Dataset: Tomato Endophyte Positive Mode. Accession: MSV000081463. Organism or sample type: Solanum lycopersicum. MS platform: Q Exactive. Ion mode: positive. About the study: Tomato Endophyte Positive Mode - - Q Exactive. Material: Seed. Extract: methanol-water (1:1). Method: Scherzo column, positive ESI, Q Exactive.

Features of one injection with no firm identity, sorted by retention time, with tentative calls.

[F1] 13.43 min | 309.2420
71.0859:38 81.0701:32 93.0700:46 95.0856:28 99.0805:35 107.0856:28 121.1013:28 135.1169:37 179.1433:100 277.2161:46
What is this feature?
Tentatively the lipid FA 18:3;O methyl ester (C19H32O3, [M+H]+). Confidence 0.65.
Peak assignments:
- 71.0859 = C5H11+
- 81.0701 = C6H9+
- 93.0700 = C7H9+
- 95.0856 = C7H11+
- 99.0805 = C6H11O+
- 107.0856 = C8H11+
- 121.1013 = C9H13+
- 135.1169 = C10H15+
- 179.1433 = C12H19O+
- 277.2161 = C18H29O2+

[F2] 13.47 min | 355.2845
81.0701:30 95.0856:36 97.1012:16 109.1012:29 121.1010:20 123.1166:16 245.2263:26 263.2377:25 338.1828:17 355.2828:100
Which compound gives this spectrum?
Likely formula C21H38O4 ([M+H]+, ion C21H39O4+). Confidence 0.92.
Peak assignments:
- 81.0701 = C6H9+
- 95.0856 = C7H11+
- 97.1012 = C7H13+
- 109.1012 = C8H13+
- 121.1010 = C9H13+
- 123.1166 = C9H15+
- 245.2263 = C18H29+
- 263.2377 = C18H31O+
- 355.2828 = C21H39O4+ precursor

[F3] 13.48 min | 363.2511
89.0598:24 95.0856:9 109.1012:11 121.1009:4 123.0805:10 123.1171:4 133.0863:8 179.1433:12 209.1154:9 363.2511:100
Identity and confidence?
Ion formula probably C20H36NaO4+. Confidence 0.59.
Peak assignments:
- 95.0856 = C7H11+
- 109.1012 = C8H13+
- 121.1009 = C9H13+
- 123.0805 = C8H11O+
- 123.1171 = C9H15+
- 179.1433 = C12H19O+
- 209.1154 = C10H18NaO3+
- 363.2511 = C20H36NaO4+ precursor
